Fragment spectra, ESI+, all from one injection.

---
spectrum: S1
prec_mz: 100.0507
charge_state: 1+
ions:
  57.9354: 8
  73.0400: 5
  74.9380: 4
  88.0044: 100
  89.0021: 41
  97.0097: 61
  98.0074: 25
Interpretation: Ion formula C3H6N3O+; adduct and structure open. A better scan would help confirm this. Some main peaks are unassigned, so the spectrum may be mixed. tR 0.6 min.

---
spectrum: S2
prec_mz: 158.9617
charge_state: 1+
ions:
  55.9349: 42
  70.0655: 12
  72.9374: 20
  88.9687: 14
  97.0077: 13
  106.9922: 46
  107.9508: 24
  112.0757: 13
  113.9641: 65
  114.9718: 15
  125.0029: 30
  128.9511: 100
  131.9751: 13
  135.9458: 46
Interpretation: Likely inorganic or metal-containing ion. tR 0.6 min.

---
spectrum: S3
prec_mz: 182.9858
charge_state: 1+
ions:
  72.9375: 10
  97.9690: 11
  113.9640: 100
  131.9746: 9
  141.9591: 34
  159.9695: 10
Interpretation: Likely inorganic or metal-containing ion. tR 0.6 min.

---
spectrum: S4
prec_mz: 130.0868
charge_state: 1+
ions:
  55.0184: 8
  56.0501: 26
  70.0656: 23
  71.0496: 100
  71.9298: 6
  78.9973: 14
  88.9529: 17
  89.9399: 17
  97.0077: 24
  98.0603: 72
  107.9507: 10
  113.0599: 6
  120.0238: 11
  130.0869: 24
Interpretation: Likely formula C6H11NO2 ([M+H]+, ion C6H12NO2+). tR 0.6 min.
Fragment ions: 55.0184 = C3H3O+; 56.0501 = C3H6N+; 70.0656 = C4H8N+; 71.0496 = C4H7O+; 98.0603 = C5H8NO+; 113.0599 = C6H9O2+; 130.0869 = precursor

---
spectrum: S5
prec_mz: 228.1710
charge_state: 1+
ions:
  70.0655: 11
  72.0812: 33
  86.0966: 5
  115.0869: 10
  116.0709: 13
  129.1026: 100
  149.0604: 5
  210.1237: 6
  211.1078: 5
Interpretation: Tentative composition C11H22N3O2+. tR 0.7 min.
Fragment ions: 70.0655 = C4H8N+; 72.0812 = C4H10N+; 86.0966 = C5H12N+; 115.0869 = C5H11N2O+; 116.0709 = C5H10NO2+; 129.1026 = C6H13N2O+

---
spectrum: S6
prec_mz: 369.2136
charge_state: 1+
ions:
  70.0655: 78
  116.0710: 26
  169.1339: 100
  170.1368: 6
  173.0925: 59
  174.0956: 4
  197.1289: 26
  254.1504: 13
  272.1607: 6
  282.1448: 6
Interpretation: Likely Pro-Val-Gly-Pro, CC(C)C(NC(=O)C1CCCN1)C(=O)NCC(=O)N1CCCC1C(=O)O or a close isomer (C17H28N4O5, [M+H]+). tR 0.8 min.
Fragment ions: 70.0655 = C4H8N+; 116.0710 = C5H10NO2+; 169.1339 = C9H17N2O+; 173.0925 = C7H13N2O3+; 197.1289 = C10H17N2O2+; 254.1504 = C12H20N3O3+; 272.1607 = C12H22N3O4+; 282.1448 = C13H20N3O4+
Ranked candidates for C17H28N4O5 [M+H]+: Pro-Val-Gly-Pro, CC(C)C(NC(=O)C1CCCN1)C(=O)NCC(=O)N1CCCC1C(=O)O 0.73; not listed 0.27

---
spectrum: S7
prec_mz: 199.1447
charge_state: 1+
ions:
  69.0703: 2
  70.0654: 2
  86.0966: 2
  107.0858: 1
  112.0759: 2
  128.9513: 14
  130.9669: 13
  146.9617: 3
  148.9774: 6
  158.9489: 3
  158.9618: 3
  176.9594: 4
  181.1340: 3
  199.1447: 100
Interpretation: Tentative composition C10H19N2O2+. A better scan would help confirm this. tR 0.8 min.

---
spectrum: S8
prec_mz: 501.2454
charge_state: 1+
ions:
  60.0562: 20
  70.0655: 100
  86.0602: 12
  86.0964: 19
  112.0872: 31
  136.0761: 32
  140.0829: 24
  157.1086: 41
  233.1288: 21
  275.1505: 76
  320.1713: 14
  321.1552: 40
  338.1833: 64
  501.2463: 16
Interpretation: Tentatively Arg-Tyr-Tyr, NC(N)=NCCCC(N)C(=O)NC(Cc1ccc(O)cc1)C(=O)NC(Cc1ccc(O)cc1)C(=O)O or a related isomer (C24H32N6O6, [M+H]+). tR 0.9 min.
Fragment ions: 70.0655 = C4H8N+; 86.0602 = C4H8NO+; 86.0964 = C5H12N+; 112.0872 = C5H10N3+; 136.0761 = C8H10NO+; 140.0829 = C6H10N3O+; 157.1086 = C6H13N4O+; 233.1288 = C13H17N2O2+; 320.1713 = C15H22N5O3+; 338.1833 = C15H24N5O4+; 501.2463 = precursor
Ranked candidates for C24H32N6O6 [M+H]+: Arg-Tyr-Tyr, NC(N)=NCCCC(N)C(=O)NC(Cc1ccc(O)cc1)C(=O)NC(Cc1ccc(O)cc1)C(=O)O 0.53; not listed 0.47

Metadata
Organism or sample type: Homo sapiens
Acquired on: Q Exactive
Study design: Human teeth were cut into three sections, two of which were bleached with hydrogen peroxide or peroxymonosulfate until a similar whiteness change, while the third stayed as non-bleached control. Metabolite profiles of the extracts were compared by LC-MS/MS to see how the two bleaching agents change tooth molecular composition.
Run details: treatment: no bleaching (control); material: tooth crown (enamel and dentin); method: C18 LC-MS/MS positive mode DDA, Q Exactive
Title: phase 3 300 human teeth samples
